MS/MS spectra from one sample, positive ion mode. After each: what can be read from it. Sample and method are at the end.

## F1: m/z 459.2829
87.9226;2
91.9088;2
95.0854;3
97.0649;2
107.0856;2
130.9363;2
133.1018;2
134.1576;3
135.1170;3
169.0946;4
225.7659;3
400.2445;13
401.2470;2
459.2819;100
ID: Fragments: 400.2445 C22H35NNaO4+, 169.0946 C6H14N2NaO2+, 135.1170 C10H15+, 133.1018 C10H13+, 107.0856 C8H11+, 95.0854 C7H11+. Best ion formula, uncertain: C24H40N2NaO5+. Confidence 0.55. Retention 5.0 min.
Possible structures for C24H40N2O5 [M+Na]+ (probability): CCCCCCCC(=O)NCC(=O)NCC1C2CCC(O2)C1CC=CCCCC(=O)O: 0.13; none of these: 0.87

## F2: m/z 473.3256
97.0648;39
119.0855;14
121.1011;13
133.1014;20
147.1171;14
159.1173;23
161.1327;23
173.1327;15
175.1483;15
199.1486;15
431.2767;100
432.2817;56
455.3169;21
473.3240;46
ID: C29H45O5+; most likely C29H44O5 as [M+H]+. No structure assigned. Confidence 0.78. Retention 4.8 min.

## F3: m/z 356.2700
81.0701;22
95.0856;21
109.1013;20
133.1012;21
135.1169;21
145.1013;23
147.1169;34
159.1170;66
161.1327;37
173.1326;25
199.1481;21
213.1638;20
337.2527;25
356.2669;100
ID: Tentative formulas, best first: C22H34N3O+ (96% of fragment height). The first would be C22H33N3O as [M+H]+. Small ions: 161.1327 C12H17+, 159.1170 C12H15+, 147.1169 C11H15+. Retention 4.8 min.

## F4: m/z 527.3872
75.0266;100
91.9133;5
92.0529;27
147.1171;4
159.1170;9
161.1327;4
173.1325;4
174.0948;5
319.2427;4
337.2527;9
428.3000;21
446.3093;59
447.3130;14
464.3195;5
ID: Best ion formula, uncertain: C29H55N2O4S+. Likely class: Steroids and steroid derivatives. This scan alone may not settle the call. Confidence 0.75. Retention 4.8 min.

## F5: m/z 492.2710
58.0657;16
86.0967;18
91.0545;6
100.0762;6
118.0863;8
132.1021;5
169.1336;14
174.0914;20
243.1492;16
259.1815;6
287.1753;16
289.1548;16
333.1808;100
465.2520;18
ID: Assigned ions: 333.1808 C18H25N2O4+, 174.0914 C11H12NO+, 86.0967 C5H12N+. Best ion formula, uncertain: C25H38N3O7+. Confidence 0.52. Retention 4.7 min.

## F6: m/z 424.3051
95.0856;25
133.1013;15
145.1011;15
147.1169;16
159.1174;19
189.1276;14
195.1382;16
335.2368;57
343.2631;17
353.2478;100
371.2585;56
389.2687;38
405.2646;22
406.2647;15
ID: Likely CC(CCC(=O)O)C1CCC2C3C(=O)C(O)C4CC(O)CCC4(C)C3CCC12C or a close isomer (C24H38O5, [M+NH4]+). Likely class: Steroids and steroid derivatives. Confidence 0.74. Retention 4.8 min.
Possible structures for C24H38O5 [M+NH4]+ (probability): CC(CCC(=O)O)C1CCC2C3C(=O)C(O)C4CC(O)CCC4(C)C3CCC12C: 0.11; none of these: 0.89

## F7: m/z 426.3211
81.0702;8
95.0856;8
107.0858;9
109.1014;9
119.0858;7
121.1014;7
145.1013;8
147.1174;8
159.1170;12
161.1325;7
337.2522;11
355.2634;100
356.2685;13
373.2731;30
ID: [M+NH4]+ of C24H40O5, probably Muricholic acid, CC(CCC(=O)O)C1CCC2C3C(O)C(O)C4CC(O)CCC4(C)C3CCC12C. Likely class: Steroids and steroid derivatives. Confidence 0.72. Retention 5.0 min.
Possible structures for C24H40O5 [M+NH4]+ (probability): Muricholic acid, CC(CCC(=O)O)C1CCC2C3C(O)C(O)C4CC(O)CCC4(C)C3CCC12C: 0.72; CC(CCC(=O)O)C1CCC2C3C(O)CC4CC(O)CCC4(C)C3C(O)CC12C: 0.05; none of these: 0.23

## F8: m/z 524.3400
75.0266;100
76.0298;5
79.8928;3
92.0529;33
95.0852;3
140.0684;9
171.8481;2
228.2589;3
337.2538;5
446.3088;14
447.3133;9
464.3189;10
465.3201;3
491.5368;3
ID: C29H50NO5S+; most likely C29H49NO5S as [M+H]+. No structure assigned. Likely class: Steroids and steroid derivatives. Confidence 0.84. Retention 4.9 min.

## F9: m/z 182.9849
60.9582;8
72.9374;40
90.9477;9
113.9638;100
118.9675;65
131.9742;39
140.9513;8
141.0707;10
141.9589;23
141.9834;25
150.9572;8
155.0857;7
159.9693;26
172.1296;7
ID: Likely inorganic or metal-containing ion. Confidence 0.80. Retention 4.7 min.

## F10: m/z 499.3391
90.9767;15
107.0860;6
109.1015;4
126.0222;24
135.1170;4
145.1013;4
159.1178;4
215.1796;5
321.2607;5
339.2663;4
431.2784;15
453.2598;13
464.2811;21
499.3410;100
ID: Mass differences fit C5H8 to 431.2784. Small ions: 145.1013 C11H13+, 135.1170 C10H15+, 107.0860 C8H11+. Retention 4.6 min.

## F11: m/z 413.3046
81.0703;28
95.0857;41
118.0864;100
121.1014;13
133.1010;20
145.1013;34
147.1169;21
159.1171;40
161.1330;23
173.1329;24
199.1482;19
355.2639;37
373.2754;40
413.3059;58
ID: Fragments: 159.1171 C12H15+, 95.0857 C7H11+. The ion is C27H41O3+. Confidence 0.91. Retention 4.8 min.
Possible structures (probability): Calcipotriol, C=C1C(=CC=C2CCCC3(C)C2CCC3C(C)C=CC(O)C2CC2)CC(O)CC1O as [M+H]+: 0.07; CC(CCC(O)C(C)C(=O)O)C1CCC2C3C(O)C=C4CC(O)CCC4(C)C3CCC12C as [M+H-2H2O]+: 0.03; none of these: 0.90

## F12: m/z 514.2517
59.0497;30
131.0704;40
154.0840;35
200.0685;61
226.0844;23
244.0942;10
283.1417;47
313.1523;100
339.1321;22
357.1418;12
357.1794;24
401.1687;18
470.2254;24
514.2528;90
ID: C25H37N3NaO7+; most likely C25H37N3O7 as [M+Na]+. No structure assigned. This ion alone may not settle the call. Confidence 0.72. Retention 4.7 min.

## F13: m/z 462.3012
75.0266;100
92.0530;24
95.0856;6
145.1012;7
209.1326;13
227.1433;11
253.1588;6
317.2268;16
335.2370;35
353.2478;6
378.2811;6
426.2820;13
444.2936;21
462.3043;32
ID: Tentatively CSCCNC(=O)CCC(C)C1CCC2C3C(=O)CC4CC(O)CCC4(C)C3CC(O)C12C (C27H45NO4S, [M+H-H2O]+). Confidence 0.56. Retention 4.8 min.
Possible structures for C27H45NO4S [M+H-H2O]+ (probability): CSCCNC(=O)CCC(C)C1CCC2C3C(=O)CC4CC(O)CCC4(C)C3CC(O)C12C: 0.56; none of these: 0.44

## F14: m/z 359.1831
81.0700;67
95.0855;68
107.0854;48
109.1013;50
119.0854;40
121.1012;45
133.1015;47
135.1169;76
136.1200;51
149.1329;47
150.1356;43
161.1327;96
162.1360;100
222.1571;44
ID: C19H28NaO5+; most likely C19H28O5 as [M+Na]+. No structure assigned. This scan alone may not settle the call. Confidence 0.72. Retention 5.0 min.

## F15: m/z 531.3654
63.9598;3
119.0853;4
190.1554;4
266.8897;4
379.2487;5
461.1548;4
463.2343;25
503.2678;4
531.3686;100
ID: Best ion formula, uncertain: C30H52NaO6+. This scan alone may not settle the call. Retention 4.9 min.

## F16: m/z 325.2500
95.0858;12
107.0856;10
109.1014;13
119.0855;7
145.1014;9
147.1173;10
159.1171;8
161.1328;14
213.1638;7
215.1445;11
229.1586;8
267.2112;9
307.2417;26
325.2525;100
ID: Small ions: 161.1328 C12H17+, 109.1014 C8H13+, 95.0858 C7H11+. Retention 4.8 min.

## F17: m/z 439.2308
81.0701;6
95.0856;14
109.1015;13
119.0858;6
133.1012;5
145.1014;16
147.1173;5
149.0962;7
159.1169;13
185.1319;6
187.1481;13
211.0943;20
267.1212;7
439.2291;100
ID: Best ion formula, uncertain: C21H36NaO8+. This scan alone may not settle the call. Confidence 0.74. Retention 4.9 min.

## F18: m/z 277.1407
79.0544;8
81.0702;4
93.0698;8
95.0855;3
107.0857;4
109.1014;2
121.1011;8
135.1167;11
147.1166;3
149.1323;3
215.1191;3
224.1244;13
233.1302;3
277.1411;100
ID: C14H22NaO4+; most likely C14H22O4 as [M+Na]+. No structure assigned. This scan alone may not settle the call. Confidence 0.84. Retention 4.8 min.

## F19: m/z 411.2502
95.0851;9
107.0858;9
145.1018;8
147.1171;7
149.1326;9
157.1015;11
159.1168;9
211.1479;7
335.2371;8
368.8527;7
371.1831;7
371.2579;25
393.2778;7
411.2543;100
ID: Small ions: 159.1168 C12H15+, 157.1015 C12H13+, 149.1326 C11H17+. Retention 4.9 min.

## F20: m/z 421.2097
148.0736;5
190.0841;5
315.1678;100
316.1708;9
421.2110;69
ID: C23H30N2NaO4+; most likely C23H30N2O4 as [M+Na]+. No structure assigned. Confidence 0.76. Retention 4.6 min.

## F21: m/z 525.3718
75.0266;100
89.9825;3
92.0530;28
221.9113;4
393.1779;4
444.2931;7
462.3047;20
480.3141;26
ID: Tentative formulas, best first: C29H53N2O4S+ (88% of fragment height). Mass differences fit C2H7N to 480.3141. Retention 5.0 min.

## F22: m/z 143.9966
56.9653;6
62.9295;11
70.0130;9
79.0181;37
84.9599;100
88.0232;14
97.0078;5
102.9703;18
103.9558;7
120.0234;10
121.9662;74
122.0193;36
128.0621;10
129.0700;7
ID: Likely inorganic or metal-containing ion. This scan alone may not settle the call. Confidence 0.76. Retention 4.8 min.

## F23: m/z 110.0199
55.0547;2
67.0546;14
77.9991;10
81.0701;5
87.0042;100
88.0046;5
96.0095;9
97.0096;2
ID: Not annotated. Retention 4.9 min.

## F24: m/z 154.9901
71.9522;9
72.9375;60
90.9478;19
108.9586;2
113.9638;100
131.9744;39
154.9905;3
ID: Likely inorganic or metal-containing ion. Confidence 0.80. Retention 5.0 min.

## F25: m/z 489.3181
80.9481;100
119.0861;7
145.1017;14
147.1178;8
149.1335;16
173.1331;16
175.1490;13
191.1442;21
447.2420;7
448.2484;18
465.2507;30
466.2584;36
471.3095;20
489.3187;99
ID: The ion is C27H46NaO6+. This scan alone may not settle the call. Retention 4.6 min.

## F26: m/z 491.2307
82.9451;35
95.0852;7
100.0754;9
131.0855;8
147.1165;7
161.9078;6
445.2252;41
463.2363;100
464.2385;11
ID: Mass differences fit CO to 463.2363, CH2O2 to 445.2252. Small ions: 147.1165 C11H15+, 131.0855 C10H11+, 95.0852 C7H11+. Retention 4.8 min.

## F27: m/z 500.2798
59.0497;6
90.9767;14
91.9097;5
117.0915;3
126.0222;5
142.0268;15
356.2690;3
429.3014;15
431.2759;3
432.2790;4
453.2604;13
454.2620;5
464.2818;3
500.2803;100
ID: The ion is C27H43NNaO4S+. This ion alone may not settle the call. Retention 4.6 min.

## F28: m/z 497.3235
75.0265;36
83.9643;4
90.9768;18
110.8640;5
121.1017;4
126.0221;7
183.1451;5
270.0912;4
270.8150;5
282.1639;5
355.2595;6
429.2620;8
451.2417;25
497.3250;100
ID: Best ion formula, uncertain: C29H46NaO5+. This ion alone may not settle the call. Retention 4.9 min.

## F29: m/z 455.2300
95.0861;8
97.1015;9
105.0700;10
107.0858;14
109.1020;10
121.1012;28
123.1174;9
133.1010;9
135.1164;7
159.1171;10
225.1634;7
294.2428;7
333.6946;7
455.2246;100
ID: Small ions: 121.1012 C9H13+, 107.0858 C8H11+, 105.0700 C8H9+. Retention 4.6 min.

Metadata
Organism or sample type: Rattus norvegicus
Acquired on: Q Exactive
Preparation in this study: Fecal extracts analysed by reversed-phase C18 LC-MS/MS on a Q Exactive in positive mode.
Material: feces
Treatment: control diet
Dataset: ONR Primary - Rat - fecal
Keywords: ONR, Stool, metabolomics, sleep, GNPS
